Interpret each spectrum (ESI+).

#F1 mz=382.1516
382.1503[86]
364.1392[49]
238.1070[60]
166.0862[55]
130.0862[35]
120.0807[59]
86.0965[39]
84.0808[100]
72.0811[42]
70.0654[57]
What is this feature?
Small ions: 120.0807 C8H10N+, 86.0965 C5H12N+, 84.0808 C5H10N+, 72.0811 C4H10N+, 70.0654 C4H8N+. Commonly read as 120.0807 (phenylalanine immonium), 86.0965 (leucine or isoleucine immonium), 84.0808 (lysine or pipecolate immonium), though other structures fit. Formula: undetermined. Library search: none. It comes off at 32 s.

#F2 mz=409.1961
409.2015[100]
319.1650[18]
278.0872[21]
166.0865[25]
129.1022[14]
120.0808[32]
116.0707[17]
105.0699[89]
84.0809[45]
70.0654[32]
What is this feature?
Small ions: 120.0808 C8H10N+, 116.0707 C5H10NO2+, 105.0699 C8H9+, 84.0809 C5H10N+, 70.0654 C4H8N+. Commonly read as 120.0808 (phenylalanine immonium), 84.0809 (lysine or pipecolate immonium), 70.0654 (proline immonium), though other structures fit. Tentative formulas, best first: C20H29N2O7+ 0.17. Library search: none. It comes off at 32 s.

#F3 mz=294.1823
294.1805[90] precursor
251.1024[46]
188.0375[16]
130.0862[52] C6H12NO2+ (C9H12N2O lost)
126.0912[18] C7H12NO+ (C8H12N2O2 lost)
123.0915[16] C7H11N2+ (C8H13NO3 lost)
123.0790[18] C6H9N3+•
120.0807[79] C8H10N+ (C7H14N2O3 lost)
114.0662[64] C4H8N3O+ (C11H16O2 lost)
84.0809[100] C5H10N+
What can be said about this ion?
Ion C15H24N3O3+, likely [M+H]+ of C15H23N3O3; structure open. It comes off at 32 s.
Ranked candidates for C15H23N3O3 [M+H]+: phenylalanyllysine, NCCCCC(NC(=O)C(N)Cc1ccccc1)C(=O)O (0.14); Lysylphenylalanine, NCCCCC(N)C(=O)NC(Cc1ccccc1)C(=O)O (0.04); other (0.82)

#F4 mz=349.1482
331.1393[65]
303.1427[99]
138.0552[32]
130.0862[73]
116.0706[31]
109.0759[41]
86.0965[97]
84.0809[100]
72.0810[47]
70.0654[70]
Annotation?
Losses from the precursor: H2O to 331.1393, CH2O2 to 303.1427. Small ions: 116.0706 C5H10NO2+, 109.0759 C6H9N2+, 86.0965 C5H12N+, 84.0809 C5H10N+, 72.0810 C4H10N+, 70.0654 C4H8N+. Commonly read as 86.0965 (leucine or isoleucine immonium), 84.0809 (lysine or pipecolate immonium), 70.0654 (proline immonium), though other structures fit. Tentative formulas, best first: C14H22N4NaO5+ 0.10. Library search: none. It comes off at 33 s.

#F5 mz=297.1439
297.1437[100] precursor
280.1167[8] C14H18NO5+ (NH3 lost)
255.1334[11] C12H19N2O4+ (C2H2O lost)
234.1116[7] C13H16NO3+ (CH5NO2 lost)
210.1124[10] C11H16NO3+ (C3H5NO2 lost)
194.1173[6] C11H16NO2+ (C3H5NO3 lost)
193.1059[6]
192.1017[47] C11H14NO2+ (C3H7NO3 lost)
126.0549[8] C6H8NO2+ (C8H13NO3 lost)
84.0809[16] C5H10N+
What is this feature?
The ion is C14H21N2O5+. This scan alone may not settle the call. It comes off at 33 s.

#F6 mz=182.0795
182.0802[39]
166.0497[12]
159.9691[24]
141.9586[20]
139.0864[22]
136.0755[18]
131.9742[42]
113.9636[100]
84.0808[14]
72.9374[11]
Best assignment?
Tentative composition C7H13NNaO3+. This spectrum alone may not be enough to confirm it. Some main peaks are unassigned, so the spectrum may be mixed. It comes off at 34 s.

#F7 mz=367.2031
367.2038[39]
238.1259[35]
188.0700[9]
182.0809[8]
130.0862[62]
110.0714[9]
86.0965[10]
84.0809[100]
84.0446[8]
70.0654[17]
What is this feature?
Small ions: 86.0965 C5H12N+, 84.0809 C5H10N+, 84.0446 C4H6NO+, 70.0654 C4H8N+. Commonly read as 84.0809 (lysine or pipecolate immonium), 70.0654 (proline immonium), though other structures fit. Formula: undetermined. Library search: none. It comes off at 34 s.

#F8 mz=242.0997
242.0997[100] precursor
225.0940[1]
224.0899[12] C9H15NNaO4+ (H2O lost)
210.0877[2]
187.1440[2]
153.0523[9] C6H10NaO3+ (C3H7NO2 lost)
112.0369[10] C3H7NNaO2+ (C6H10O3 lost)
86.0965[2] C5H12N+ (C4H5NaO5 lost)
84.0809[4] C5H10N+ (C4H7NaO5 lost)
70.0654[2] C4H8N+ (C5H9NaO5 lost)
Identity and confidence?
[M+Na]+ of C9H17NO5; best candidate, uncertain: pantothenic acid, CC(C)(CO)C(O)C(=O)NCCC(=O)O. It comes off at 34 s.
Ranked candidates for C9H17NO5 [M+Na]+: pantothenic acid, CC(C)(CO)C(O)C(=O)NCCC(=O)O (0.57); 2-[(2,4-dihydroxy-3,3-dimethylbutanoyl)amino]propanoic acid, CC(NC(=O)C(O)C(C)(C)CO)C(=O)O (0.05); other (0.38)

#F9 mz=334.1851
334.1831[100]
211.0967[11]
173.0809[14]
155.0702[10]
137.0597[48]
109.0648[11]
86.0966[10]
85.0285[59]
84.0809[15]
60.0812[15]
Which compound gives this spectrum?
Small ions: 86.0966 C5H12N+, 85.0285 C4H5O2+, 84.0809 C5H10N+, 60.0812 C3H10N+. Commonly read as 86.0966 (leucine or isoleucine immonium), 85.0285 (the acylcarnitine marker), 84.0809 (lysine or pipecolate immonium), though other structures fit. Tentative formulas, best first: C15H28NO7+ 0.49. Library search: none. It comes off at 34 s.

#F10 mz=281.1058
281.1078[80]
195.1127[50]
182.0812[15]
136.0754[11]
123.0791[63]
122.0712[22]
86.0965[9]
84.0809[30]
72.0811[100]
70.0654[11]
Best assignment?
Small ions: 86.0965 C5H12N+, 84.0809 C5H10N+, 72.0811 C4H10N+, 70.0654 C4H8N+. Commonly read as 84.0809 (lysine or pipecolate immonium), though other structures fit. Tentative formulas, best first: C12H17N4O2S+ 0.34. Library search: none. It comes off at 35 s.

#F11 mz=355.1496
355.1487[23] precursor
182.0811[98] C9H12NO3+ (C7H11NO4 lost)
164.0706[100] C9H10NO2+ (C7H13NO5 lost)
136.0754[18] C8H10NO+
130.0862[12] C6H12NO2+
122.0712[20]
116.0706[20] C5H10NO2+
110.0600[13] C6H8NO+
84.0809[42] C5H10N+
70.0654[26] C4H8N+
Identity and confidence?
Tentative composition C16H23N2O7+. This ion alone may not settle the call. It comes off at 35 s.

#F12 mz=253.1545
253.1545[36] precursor
237.1596[28]
236.0911[10]
235.1438[23] C13H19N2O2+ (H2O lost)
206.1171[18] C12H16NO2+ (CH5NO lost)
195.1130[21] C10H15N2O2+ (C3H6O lost)
107.0491[14] C7H7O+ (C6H14N2O2 lost)
88.0757[12] C4H10NO+ (C9H11NO2 lost)
84.0808[18] C5H10N+ (C8H11NO3 lost)
70.0654[100] C4H8N+ (C9H13NO3 lost)
Best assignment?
Tentatively NCCCCNC(Cc1ccc(O)cc1)C(=O)O or a related isomer (C13H20N2O3, [M+H]+). It comes off at 35 s.
Ranked candidates for C13H20N2O3 [M+H]+: NCCCCNC(Cc1ccc(O)cc1)C(=O)O (0.46); other (0.54)

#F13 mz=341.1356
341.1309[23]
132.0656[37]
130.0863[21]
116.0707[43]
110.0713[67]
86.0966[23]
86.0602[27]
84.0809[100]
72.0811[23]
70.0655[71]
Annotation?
Small ions: 132.0656 C5H10NO3+, 116.0707 C5H10NO2+, 86.0966 C5H12N+, 86.0602 C4H8NO+, 84.0809 C5H10N+, 72.0811 C4H10N+, 70.0655 C4H8N+. Commonly read as 86.0966 (leucine or isoleucine immonium), 84.0809 (lysine or pipecolate immonium), 70.0655 (proline immonium), though other structures fit. Formula: undetermined. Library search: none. It comes off at 36 s.

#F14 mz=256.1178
256.1185[92] precursor
240.0502[38]
239.1386[58]
221.1287[32]
206.0449[36]
192.0653[43] C10H10NO3+ (C2H8O2 lost)
178.0497[32] C9H8NO3+ (C3H10O2 lost)
127.0390[66] C6H7O3+ (C6H11NO2 lost)
84.0809[100] C5H10N+ (C7H8O5 lost)
70.0655[51] C4H8N+ (C8H10O5 lost)
What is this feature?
Tentative composition C12H18NO5+. This scan alone may not settle the call. It comes off at 36 s.

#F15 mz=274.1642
274.1646[99] precursor
215.0919[19] C10H15O5+ (C3H9N lost)
171.0764[22]
157.0431[18]
131.0703[18] C6H11O3+ (C7H13NO2 lost)
86.0965[19] C5H12N+ (C8H12O5 lost)
85.0285[37] C4H5O2+ (C9H19NO3 lost)
84.0809[15] C5H10N+ (C8H14O5 lost)
71.0494[100] C4H7O+
60.0812[15] C3H10N+
Identity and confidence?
Probably CAR 6:1;O, C13H23NO5, as [M+H]+. It comes off at 36 s.

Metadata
Sample origin: Mus musculus
Mass spectrometer: Q Exactive
Study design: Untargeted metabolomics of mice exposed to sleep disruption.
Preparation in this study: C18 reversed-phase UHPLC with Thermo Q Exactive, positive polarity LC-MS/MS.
Strain: C57BL/6N
Method: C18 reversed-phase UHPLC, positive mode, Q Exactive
Treatment: sleep disruption (group not specified)
Data set: ONR MouseStudy
